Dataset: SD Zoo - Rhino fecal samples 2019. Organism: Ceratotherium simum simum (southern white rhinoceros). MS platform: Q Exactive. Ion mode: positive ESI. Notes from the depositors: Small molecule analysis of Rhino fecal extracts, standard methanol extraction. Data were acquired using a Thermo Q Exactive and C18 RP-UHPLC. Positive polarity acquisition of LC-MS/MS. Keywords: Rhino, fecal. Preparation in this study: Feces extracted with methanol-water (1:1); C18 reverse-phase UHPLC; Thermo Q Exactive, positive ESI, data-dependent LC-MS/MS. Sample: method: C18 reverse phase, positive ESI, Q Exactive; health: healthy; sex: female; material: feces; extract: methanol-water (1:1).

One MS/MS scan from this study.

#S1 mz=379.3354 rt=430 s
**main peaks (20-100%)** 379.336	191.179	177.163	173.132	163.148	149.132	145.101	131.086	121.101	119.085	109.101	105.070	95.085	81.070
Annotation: Ion formula probably C28H43+. This spectrum alone may not be enough to confirm it. (p = 0.62).
Peak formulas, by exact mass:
- 379.336 C28H43+ (precursor)
- 191.179 C14H23+
- 177.163 C13H21+
- 173.132 C13H17+
- 163.148 C12H19+
- 149.132 C11H17+
- 145.101 C11H13+
- 131.086 C10H11+
- 121.101 C9H13+
- 119.085 C9H11+
- 109.101 C8H13+
- 105.070 C8H9+
- 95.085 C7H11+
- 81.070 C6H9+
Possible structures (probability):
- Ergosterol, CC(C)C(C)C=CC(C)C1CCC2C3=CC=C4CC(O)CCC4(C)C3CCC21C as [M+H-H2O]+, p=0.14
- CC(C)C(C)C=CC(C)C1CCC2C3C(O)C=C4CC(O)CCC4(C)C3CCC12C as [M+H-2H2O]+, p=0.04
- not listed, p=0.82
